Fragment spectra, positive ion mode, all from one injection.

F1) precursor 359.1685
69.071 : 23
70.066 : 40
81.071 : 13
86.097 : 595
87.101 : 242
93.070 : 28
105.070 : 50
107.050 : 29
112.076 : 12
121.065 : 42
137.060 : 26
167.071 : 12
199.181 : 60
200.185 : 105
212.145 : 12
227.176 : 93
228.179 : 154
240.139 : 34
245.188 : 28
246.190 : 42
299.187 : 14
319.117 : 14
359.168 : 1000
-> By mass alone: 121.065 C8H9O+, 105.070 C8H9+, 86.097 C5H12N+, 70.066 C4H8N+. Often a marker: 86.097 (leucine or isoleucine immonium); isomers are possible. Retention time: 629 s.

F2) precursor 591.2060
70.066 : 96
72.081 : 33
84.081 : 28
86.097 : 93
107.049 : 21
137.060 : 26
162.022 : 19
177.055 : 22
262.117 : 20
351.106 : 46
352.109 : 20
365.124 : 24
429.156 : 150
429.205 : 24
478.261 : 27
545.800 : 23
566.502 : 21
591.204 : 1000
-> Mass differences fit C6H10O5 to 429.156. By mass alone: 107.049 C7H7O+, 86.097 C5H12N+, 84.081 C5H10N+, 72.081 C4H10N+, 70.066 C4H8N+. Often a marker: 86.097 (leucine or isoleucine immonium), 84.081 (lysine or pipecolate immonium), 70.066 (proline immonium); isomers are possible. Retention time: 629 s.

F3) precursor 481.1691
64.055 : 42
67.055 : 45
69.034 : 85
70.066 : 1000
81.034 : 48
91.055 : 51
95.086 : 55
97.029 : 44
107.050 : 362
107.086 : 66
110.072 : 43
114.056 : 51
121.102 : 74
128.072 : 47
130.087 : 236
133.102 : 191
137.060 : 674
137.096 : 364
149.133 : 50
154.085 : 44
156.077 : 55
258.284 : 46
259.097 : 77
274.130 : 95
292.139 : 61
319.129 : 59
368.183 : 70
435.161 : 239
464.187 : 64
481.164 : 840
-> By mass alone: 137.096 C9H13O+, 133.102 C10H13+, 130.087 C6H12NO2+, 121.102 C9H13+, 114.056 C5H8NO2+, 107.086 C8H11+, 107.050 C7H7O+, 95.086 C7H11+, 91.055 C7H7+, 69.034 C4H5O+. Retention time: 629 s.

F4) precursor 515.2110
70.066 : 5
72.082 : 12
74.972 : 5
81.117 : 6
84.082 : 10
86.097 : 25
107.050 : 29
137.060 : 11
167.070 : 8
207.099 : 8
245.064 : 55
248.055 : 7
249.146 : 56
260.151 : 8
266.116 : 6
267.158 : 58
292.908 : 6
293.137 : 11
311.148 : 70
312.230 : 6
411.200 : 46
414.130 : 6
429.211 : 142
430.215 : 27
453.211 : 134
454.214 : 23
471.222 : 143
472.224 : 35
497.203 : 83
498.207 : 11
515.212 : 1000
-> Mass differences fit H2O to 497.203, C3H2O3 to 429.211. By mass alone: 137.060 C8H9O2+, 107.050 C7H7O+, 86.097 C5H12N+, 72.082 C4H10N+. Often a marker: 86.097 (leucine or isoleucine immonium); isomers are possible. Retention time: 629 s.

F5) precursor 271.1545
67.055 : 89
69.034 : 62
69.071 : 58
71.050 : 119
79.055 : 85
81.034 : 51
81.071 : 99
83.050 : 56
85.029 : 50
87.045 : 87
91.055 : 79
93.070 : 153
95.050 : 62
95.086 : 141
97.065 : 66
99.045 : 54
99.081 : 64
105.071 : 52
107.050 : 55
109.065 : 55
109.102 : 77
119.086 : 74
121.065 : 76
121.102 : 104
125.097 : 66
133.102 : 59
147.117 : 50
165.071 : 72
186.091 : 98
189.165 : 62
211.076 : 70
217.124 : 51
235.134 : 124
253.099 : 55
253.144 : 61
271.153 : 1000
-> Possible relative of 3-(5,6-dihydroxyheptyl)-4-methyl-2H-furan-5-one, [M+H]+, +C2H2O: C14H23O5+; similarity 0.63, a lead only. Candidate ion formulas, none certain: C14H23O5+ (75% of fragment height). If right, neutral C14H22O5, [M+H]+. Under C14H23O5+: main product ions: 253.144 C14H21O4+, 235.134 C14H19O3+, 217.124 C14H17O2+, 147.117 C11H15+, 133.102 C10H13+, 125.097 C8H13O+, 121.102 C9H13+, 121.065 C8H9O+, 119.086 C9H11+, 109.102 C8H13+, 109.065 C7H9O+, 107.050 C7H7O+, 105.071 C8H9+, 99.081 C6H11O+, 99.045 C5H7O2+, 97.065 C6H9O+, 95.086 C7H11+, 95.050 C6H7O+, 93.070 C7H9+, 91.055 C7H7+, 87.045 C4H7O2+, 85.029 C4H5O2+, 83.050 C5H7O+, 81.071 C6H9+, 81.034 C5H5O+, 79.055 C6H7+, 71.050 C4H7O+, 69.071 C5H9+, 69.034 C4H5O+, 67.055 C5H7+. Mass differences fit H2O to 253.144, 2 H2O to 235.134, C6H10O4 to 125.097, C6H10O5 to 109.102. Retention time: 630 s.

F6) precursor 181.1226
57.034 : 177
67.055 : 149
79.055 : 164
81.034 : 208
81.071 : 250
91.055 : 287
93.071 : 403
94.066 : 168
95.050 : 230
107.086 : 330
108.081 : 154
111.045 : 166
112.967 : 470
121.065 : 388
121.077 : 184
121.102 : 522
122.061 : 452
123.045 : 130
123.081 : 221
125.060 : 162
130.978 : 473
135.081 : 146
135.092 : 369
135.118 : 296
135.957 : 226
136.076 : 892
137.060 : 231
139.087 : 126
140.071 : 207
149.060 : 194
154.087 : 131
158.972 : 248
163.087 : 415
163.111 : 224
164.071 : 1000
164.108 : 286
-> Ion formula C11H17O2+; adduct and structure open. Retention time: 631 s.

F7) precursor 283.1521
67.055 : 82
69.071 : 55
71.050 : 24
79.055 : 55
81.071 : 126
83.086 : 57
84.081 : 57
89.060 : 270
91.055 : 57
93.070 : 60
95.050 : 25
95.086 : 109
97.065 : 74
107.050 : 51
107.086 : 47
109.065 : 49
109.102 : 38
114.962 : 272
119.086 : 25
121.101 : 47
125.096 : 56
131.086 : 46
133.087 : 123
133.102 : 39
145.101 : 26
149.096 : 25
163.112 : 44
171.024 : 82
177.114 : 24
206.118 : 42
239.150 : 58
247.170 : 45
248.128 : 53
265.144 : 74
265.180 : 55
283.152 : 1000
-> By mass alone: 133.102 C10H13+, 133.087 C6H13O3+, 131.086 C10H11+, 125.096 C8H13O+, 119.086 C9H11+, 109.102 C8H13+, 107.086 C8H11+, 97.065 C6H9O+, 95.086 C7H11+, 93.070 C7H9+, 91.055 C7H7+, 89.060 C4H9O2+, 84.081 C5H10N+, 83.086 C6H11+, 81.071 C6H9+, 79.055 C6H7+, 71.050 C4H7O+, 69.071 C5H9+, 67.055 C5H7+. Often a marker: 133.087 (polyethylene glycol unit), 91.055 (benzyl or tropylium), 89.060 (polyethylene glycol unit); isomers are possible. Retention time: 632 s.

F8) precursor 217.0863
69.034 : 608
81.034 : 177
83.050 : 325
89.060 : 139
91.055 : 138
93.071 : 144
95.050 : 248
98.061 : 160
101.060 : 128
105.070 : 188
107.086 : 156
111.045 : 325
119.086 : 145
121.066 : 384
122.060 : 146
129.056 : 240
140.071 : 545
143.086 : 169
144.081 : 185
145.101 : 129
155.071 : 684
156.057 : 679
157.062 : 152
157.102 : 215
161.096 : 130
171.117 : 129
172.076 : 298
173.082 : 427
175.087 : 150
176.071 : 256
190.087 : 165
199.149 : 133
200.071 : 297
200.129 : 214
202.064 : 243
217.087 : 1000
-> Mass differences fit C2H2O3 to 143.086. By mass alone: 157.102 C12H13+, 144.081 C10H10N+, 143.086 C11H11+, 140.071 C7H10NO2+, 122.060 C7H8NO+, 121.066 C8H9O+, 119.086 C9H11+, 111.045 C6H7O2+, 107.086 C8H11+, 105.070 C8H9+, 98.061 C5H8NO+, 95.050 C6H7O+, 93.071 C7H9+, 91.055 C7H7+, 83.050 C5H7O+, 81.034 C5H5O+. Often a marker: 91.055 (benzyl or tropylium); isomers are possible. Retention time: 632 s.

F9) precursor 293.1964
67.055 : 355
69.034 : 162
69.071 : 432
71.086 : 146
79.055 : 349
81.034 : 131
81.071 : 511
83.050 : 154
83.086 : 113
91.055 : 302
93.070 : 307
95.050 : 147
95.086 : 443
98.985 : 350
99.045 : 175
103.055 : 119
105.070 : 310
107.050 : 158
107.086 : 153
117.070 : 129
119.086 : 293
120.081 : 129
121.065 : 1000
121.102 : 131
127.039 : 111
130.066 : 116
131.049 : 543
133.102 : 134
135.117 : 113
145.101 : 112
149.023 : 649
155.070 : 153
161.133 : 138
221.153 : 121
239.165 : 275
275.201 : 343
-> Mass differences fit 3 H2O to 239.165. By mass alone: 130.066 C9H8N+, 120.081 C8H10N+, 93.070 C7H9+, 91.055 C7H7+, 83.086 C6H11+, 83.050 C5H7O+, 81.071 C6H9+, 81.034 C5H5O+, 79.055 C6H7+, 71.086 C5H11+, 69.071 C5H9+, 69.034 C4H5O+, 67.055 C5H7+. Often a marker: 91.055 (benzyl or tropylium); isomers are possible. Retention time: 633 s.

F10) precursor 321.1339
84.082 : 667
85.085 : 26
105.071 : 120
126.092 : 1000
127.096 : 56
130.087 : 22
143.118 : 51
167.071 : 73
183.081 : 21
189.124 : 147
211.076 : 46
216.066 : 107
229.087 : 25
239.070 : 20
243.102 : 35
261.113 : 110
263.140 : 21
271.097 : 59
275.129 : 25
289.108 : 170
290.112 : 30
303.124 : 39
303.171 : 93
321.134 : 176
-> Mass differences fit CH4O to 289.108, C2H4O2 to 261.113. By mass alone: 143.118 C7H15N2O+, 126.092 C7H12NO+, 105.071 C8H9+, 84.082 C5H10N+. Often a marker: 84.082 (lysine or pipecolate immonium); isomers are possible. Retention time: 633 s.

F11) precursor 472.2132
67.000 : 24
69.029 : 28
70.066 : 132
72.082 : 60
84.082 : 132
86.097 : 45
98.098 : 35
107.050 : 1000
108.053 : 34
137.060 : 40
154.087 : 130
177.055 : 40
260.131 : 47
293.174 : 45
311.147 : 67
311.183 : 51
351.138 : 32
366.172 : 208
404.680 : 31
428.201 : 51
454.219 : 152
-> By mass alone: 154.087 C8H12NO2+, 107.050 C7H7O+, 84.082 C5H10N+, 72.082 C4H10N+. Retention time: 633 s.

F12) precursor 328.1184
98.985 : 283
137.060 : 295 C8H9O2+ (loss of C10H9NO3)
138.064 : 36
143.050 : 36 C10H7O+ (loss of C8H11NO4)
149.060 : 40 C9H9O2+ (loss of C9H9NO3)
161.060 : 39 C10H9O2+ (loss of C8H9NO3)
162.055 : 29 C9H8NO2+ (loss of C9H10O3)
163.063 : 31
164.071 : 58 C9H10NO2+ (loss of C9H8O3)
174.993 : 43
176.990 : 20
205.066 : 37 C15H9O+ (loss of C3H9NO4)
223.075 : 50
233.060 : 31 C16H9O2+ (loss of C2H9NO3)
250.065 : 33 C16H10O3+•
250.085 : 37 C13H14O5+•
251.071 : 95
252.075 : 31
252.997 : 21
265.086 : 41
268.097 : 64
278.055 : 38
278.084 : 49
279.064 : 24
283.098 : 45 C17H15O4+ (loss of CH3NO)
285.100 : 117 C16H15NO4+•
293.081 : 116
294.085 : 32
295.084 : 29
299.092 : 32 C17H15O5+ (loss of CH3N)
300.124 : 238 C17H18NO4+ (loss of CO)
301.127 : 68
310.109 : 54 C18H16NO4+ (loss of H2O)
311.090 : 89
312.094 : 22
328.119 : 1000 C18H18NO5+ precursor
-> Ion formula probably C18H18NO5+. Retention time: 634 s.

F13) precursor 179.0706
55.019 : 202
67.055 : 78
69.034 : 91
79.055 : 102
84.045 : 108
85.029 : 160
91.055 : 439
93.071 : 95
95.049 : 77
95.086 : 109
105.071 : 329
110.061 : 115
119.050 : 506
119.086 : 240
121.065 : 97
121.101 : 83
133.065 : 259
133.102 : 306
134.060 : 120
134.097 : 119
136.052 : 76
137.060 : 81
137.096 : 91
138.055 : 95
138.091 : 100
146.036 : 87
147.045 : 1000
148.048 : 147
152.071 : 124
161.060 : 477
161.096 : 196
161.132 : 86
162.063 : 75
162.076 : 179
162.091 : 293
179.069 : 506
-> Mass differences fit H2O to 161.060, CH4O to 147.045, C2H4O2 to 119.050, C2H2O3 to 105.071. By mass alone: 119.086 C9H11+, 110.061 C6H8NO+, 105.071 C8H9+, 95.049 C6H7O+, 93.071 C7H9+, 91.055 C7H7+, 85.029 C4H5O2+, 69.034 C4H5O+, 67.055 C5H7+. Often a marker: 91.055 (benzyl or tropylium); isomers are possible. Retention time: 635 s.

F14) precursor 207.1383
73.066 : 108 C4H9O+ (loss of C9H10O)
79.055 : 106 C6H7+ (loss of C7H12O2)
81.034 : 109 C5H5O+ (loss of C8H14O)
81.071 : 107 C6H9+ (loss of C7H10O2)
83.050 : 121 C5H7O+ (loss of C8H12O)
84.960 : 1000
91.055 : 222 C7H7+ (loss of C6H12O2)
93.071 : 178 C7H9+ (loss of C6H10O2)
95.086 : 106 C7H11+ (loss of C6H8O2)
102.971 : 459
105.071 : 274 C8H9+ (loss of C5H10O2)
107.086 : 175 C8H11+ (loss of C5H8O2)
109.065 : 140 C7H9O+ (loss of C6H10O)
119.050 : 143 C8H7O+ (loss of C5H12O)
119.086 : 247 C9H11+ (loss of C4H8O2)
120.981 : 433
121.065 : 206 C8H9O+ (loss of C5H10O)
123.081 : 168 C8H11O+ (loss of C5H8O)
133.102 : 127 C10H13+ (loss of C3H6O2)
143.997 : 527
147.045 : 180
147.081 : 103 C10H11O+ (loss of C3H8O)
147.117 : 313 C11H15+ (loss of C2H4O2)
149.060 : 144 C9H9O2+ (loss of C4H10)
149.096 : 264 C10H13O+ (loss of C3H6O)
151.076 : 156 C9H11O2+ (loss of C4H8)
161.132 : 128 C12H17+ (loss of CH2O2)
162.007 : 117
162.092 : 145
165.128 : 115 C11H17O+ (loss of C2H2O)
171.117 : 111 C13H15+ (loss of 2 H2O)
179.071 : 122
189.128 : 291 C13H17O+ (loss of H2O)
190.087 : 250
190.107 : 103
207.139 : 482 C13H19O2+ precursor
-> Ion formula C13H19O2+; adduct and structure open. Retention time: 635 s.

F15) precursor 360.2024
69.034 : 162 C4H5O+
79.055 : 413 C6H7+
81.071 : 410 C6H9+
85.029 : 312 C4H5O2+
91.055 : 832 C7H7+
95.086 : 729 C7H11+
105.071 : 239 C8H9+
107.050 : 404 C7H7O+
109.066 : 216 C7H9O+
109.101 : 189 C8H13+
121.065 : 436 C8H9O+
121.102 : 202 C9H13+
125.060 : 258 C7H9O2+
125.096 : 172 C8H13O+
133.066 : 218 C9H9O+
137.060 : 1000 C8H9O2+
149.060 : 221 C9H9O2+
151.075 : 453 C9H11O2+
153.055 : 232 C8H9O3+
154.086 : 215 C8H12NO2+
161.097 : 202 C11H13O+ (loss of C6H17NO6)
165.092 : 183 C10H13O2+ (loss of C7H17NO5)
167.070 : 284 C9H11O3+ (loss of C8H19NO4)
179.071 : 313 C10H11O3+ (loss of C7H19NO4)
180.078 : 227 C10H12O3+•
181.051 : 279 C9H9O4+ (loss of C8H21NO3)
-> Ion formula probably C17H30NO7+. Retention time: 636 s.

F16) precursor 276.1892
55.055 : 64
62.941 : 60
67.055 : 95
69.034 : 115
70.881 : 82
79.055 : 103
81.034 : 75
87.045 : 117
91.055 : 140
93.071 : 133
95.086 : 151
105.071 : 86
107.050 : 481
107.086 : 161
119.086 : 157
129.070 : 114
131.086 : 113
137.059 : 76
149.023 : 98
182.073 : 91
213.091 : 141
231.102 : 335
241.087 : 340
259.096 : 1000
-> Ion formula probably C14H27O5+. The selected precursor is its M+1 isotope peak. Retention time: 636 s.

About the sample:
Sample origin: Cyrtopodium glutiniferum
MS platform: Q Exactive Plus
Preparation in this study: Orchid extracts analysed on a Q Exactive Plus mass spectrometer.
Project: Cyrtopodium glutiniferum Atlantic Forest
